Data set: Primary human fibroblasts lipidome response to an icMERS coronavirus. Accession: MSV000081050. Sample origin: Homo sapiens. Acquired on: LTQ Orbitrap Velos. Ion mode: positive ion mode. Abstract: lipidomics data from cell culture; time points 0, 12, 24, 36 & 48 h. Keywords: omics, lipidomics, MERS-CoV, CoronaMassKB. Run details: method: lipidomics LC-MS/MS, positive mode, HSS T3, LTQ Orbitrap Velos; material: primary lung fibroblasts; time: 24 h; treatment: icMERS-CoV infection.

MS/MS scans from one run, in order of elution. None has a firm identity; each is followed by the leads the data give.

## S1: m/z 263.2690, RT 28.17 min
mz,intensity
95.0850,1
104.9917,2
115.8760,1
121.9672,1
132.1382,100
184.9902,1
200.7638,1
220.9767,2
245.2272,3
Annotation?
Ion formula probably C14H35N2O2+. Estimated probability 0.74.

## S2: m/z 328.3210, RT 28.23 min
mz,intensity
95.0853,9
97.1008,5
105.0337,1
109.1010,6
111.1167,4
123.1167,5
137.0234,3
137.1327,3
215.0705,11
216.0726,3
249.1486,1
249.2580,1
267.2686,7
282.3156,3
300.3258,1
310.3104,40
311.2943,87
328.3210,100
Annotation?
Neutral losses: NH3 to 311.2943, H2O to 310.3104. Peaks explained: 311.2943 C20H39O2+, 310.3104 C20H40NO+. [M+H]+ of C20H41NO2; probably NAE 18:0, CCCCCCCCCCCCCCCCCC(=O)NCCO or a near isomer. Estimated probability 0.70.
Ranked candidates for C20H41NO2 [M+H]+: NAE 18:0, CCCCCCCCCCCCCCCCCC(=O)NCCO (70%); not listed (30%)

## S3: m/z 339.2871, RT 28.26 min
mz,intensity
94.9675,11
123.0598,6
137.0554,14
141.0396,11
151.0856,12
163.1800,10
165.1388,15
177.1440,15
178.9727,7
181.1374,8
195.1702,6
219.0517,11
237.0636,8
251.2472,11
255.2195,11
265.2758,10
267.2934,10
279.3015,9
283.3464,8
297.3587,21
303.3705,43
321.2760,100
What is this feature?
Neutral losses: H2O to 321.2760. Ion formula probably C19H40NaO3+. This ion alone may not settle the call.

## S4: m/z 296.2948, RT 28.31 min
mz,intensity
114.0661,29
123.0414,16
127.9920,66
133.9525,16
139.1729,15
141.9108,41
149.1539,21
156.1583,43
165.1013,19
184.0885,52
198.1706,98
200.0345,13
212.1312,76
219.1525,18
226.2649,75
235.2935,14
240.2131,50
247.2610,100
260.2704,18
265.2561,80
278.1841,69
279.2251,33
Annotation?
Composition C19H38NO+; not identified further. A better scan would help confirm this. Some main peaks are unassigned, so the spectrum may be mixed.

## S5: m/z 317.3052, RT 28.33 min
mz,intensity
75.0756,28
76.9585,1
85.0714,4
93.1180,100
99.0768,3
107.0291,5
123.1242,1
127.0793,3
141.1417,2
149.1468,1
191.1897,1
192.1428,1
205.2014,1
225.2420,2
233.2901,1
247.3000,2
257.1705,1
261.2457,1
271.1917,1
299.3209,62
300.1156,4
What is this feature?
Composition C19H41O3+; not identified further. A better scan would help confirm this. Some main peaks are unassigned, so the spectrum may be mixed.

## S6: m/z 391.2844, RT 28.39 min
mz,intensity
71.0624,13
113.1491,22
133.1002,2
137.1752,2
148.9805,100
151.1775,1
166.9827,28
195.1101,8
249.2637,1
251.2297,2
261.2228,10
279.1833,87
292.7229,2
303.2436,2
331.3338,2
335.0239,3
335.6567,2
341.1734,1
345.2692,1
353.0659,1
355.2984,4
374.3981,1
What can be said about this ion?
Ion formula probably C24H39O4+. A better scan would help confirm this. Some main peaks are unassigned, so the spectrum may be mixed.

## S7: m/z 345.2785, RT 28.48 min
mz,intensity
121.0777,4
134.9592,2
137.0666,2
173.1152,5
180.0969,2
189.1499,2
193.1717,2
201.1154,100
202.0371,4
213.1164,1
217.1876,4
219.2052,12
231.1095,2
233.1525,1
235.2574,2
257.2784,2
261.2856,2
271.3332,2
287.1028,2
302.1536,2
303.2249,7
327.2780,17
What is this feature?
Composition C23H37O2+; not identified further. A better scan would help confirm this. Some main peaks are unassigned, so the spectrum may be mixed.

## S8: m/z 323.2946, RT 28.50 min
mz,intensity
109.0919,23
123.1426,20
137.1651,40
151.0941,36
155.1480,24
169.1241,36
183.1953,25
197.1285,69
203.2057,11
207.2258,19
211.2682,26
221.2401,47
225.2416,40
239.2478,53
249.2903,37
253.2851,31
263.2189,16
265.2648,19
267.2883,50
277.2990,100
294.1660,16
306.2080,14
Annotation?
Composition C21H39O2+; not identified further. A better scan would help confirm this. Some main peaks are unassigned, so the spectrum may be mixed.

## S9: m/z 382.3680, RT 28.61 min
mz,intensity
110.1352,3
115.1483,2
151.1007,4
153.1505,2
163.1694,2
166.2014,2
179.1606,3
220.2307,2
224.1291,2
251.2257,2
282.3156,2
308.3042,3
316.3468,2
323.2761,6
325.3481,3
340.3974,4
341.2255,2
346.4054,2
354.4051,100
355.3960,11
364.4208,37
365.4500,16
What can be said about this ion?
Ion formula probably C24H48NO2+. Some main peaks are unassigned, so the spectrum may be mixed.

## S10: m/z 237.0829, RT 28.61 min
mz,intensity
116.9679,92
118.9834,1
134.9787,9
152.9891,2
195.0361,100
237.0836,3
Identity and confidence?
Likely calcium adduct ion: CaC8H21O3S+. Estimated probability 0.93.

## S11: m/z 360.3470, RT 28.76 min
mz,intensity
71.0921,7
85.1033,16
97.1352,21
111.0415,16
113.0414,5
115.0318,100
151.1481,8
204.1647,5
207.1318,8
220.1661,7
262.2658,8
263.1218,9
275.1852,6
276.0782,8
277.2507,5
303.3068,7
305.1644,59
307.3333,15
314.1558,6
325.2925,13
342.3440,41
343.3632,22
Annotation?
Ion formula probably C21H46NO3+. Some main peaks are unassigned, so the spectrum may be mixed.

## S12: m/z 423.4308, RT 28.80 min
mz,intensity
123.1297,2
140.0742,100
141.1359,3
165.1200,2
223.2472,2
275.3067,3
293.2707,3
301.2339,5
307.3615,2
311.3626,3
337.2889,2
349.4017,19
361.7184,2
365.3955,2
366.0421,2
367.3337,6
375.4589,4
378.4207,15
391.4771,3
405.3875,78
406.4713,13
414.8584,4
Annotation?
Ion formula probably C27H55N2O+. A better scan would help confirm this. Some main peaks are unassigned, so the spectrum may be mixed.

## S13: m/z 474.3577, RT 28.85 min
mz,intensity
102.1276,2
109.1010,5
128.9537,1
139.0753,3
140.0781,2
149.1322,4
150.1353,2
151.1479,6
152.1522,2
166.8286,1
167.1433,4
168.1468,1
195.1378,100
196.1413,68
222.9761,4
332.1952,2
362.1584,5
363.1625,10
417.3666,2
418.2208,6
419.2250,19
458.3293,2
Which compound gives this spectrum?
Low-mass fragments fit 151.1479 C11H19+, 109.1010 C8H13+. Formula: undetermined. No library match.

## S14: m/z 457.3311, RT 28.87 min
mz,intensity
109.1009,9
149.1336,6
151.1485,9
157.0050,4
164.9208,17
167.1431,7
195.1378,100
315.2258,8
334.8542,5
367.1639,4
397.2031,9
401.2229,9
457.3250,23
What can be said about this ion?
Low-mass fragments fit 167.1431 C11H19O+, 151.1485 C11H19+, 109.1009 C8H13+. Candidate ion formulas, none certain: C29H45O4+ 0.50. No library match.

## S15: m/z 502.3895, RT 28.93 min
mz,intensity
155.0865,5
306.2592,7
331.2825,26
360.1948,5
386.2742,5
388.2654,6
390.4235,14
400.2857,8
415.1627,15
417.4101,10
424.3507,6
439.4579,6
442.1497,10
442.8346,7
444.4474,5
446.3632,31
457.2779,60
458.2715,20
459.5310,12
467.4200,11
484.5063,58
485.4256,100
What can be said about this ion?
Ion formula probably C31H52NO4+. A better scan would help confirm this. Some main peaks are unassigned, so the spectrum may be mixed.

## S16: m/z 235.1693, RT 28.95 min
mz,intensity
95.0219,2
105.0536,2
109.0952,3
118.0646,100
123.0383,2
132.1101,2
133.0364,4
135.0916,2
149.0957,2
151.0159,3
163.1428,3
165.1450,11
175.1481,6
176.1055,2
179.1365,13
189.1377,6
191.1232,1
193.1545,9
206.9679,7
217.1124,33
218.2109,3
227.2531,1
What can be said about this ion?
Ion formula probably C15H23O2+. This spectrum alone may not be enough to confirm it. Some main peaks are unassigned, so the spectrum may be mixed.

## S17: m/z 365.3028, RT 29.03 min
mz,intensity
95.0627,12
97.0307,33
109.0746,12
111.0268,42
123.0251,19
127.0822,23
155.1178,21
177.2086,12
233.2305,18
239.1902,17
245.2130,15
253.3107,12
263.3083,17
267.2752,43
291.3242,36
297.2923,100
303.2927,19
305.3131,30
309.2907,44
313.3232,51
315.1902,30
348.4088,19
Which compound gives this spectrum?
Ion formula probably C21H42NaO3+. This ion alone may not settle the call. Some main peaks are unassigned, so the spectrum may be mixed.

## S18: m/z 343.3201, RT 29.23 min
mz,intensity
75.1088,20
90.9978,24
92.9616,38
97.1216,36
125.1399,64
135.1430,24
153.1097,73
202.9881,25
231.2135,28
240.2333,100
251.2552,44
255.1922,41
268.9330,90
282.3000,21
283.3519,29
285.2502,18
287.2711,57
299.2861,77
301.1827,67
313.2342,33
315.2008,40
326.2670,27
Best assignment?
Ion formula probably C21H43O3+. A better scan would help confirm this. Some main peaks are unassigned, so the spectrum may be mixed.

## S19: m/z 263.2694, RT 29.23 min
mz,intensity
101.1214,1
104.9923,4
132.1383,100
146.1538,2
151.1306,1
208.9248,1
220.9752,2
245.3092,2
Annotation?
Ion formula probably C14H35N2O2+. Estimated probability 0.74.

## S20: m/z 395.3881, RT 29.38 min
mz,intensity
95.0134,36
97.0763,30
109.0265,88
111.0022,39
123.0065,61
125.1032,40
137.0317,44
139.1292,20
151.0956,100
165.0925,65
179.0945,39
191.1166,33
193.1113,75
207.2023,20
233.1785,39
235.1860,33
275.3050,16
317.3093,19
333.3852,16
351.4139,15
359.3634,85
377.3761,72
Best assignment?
Composition C26H51O2+; not identified further. A better scan would help confirm this. Some main peaks are unassigned, so the spectrum may be mixed.

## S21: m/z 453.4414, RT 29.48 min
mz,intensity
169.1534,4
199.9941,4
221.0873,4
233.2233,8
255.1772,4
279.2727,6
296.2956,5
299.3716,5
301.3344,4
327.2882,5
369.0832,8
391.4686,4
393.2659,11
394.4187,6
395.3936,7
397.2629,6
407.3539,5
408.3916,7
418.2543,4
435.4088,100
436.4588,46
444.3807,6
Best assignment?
Composition C28H57N2O2+; not identified further. A better scan would help confirm this.

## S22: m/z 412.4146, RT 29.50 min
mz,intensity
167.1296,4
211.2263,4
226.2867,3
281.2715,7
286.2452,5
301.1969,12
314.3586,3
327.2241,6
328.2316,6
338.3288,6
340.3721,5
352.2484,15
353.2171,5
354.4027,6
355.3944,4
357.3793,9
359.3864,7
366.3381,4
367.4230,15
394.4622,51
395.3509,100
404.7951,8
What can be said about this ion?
Ion formula probably C26H54NO2+. Some main peaks are unassigned, so the spectrum may be mixed.
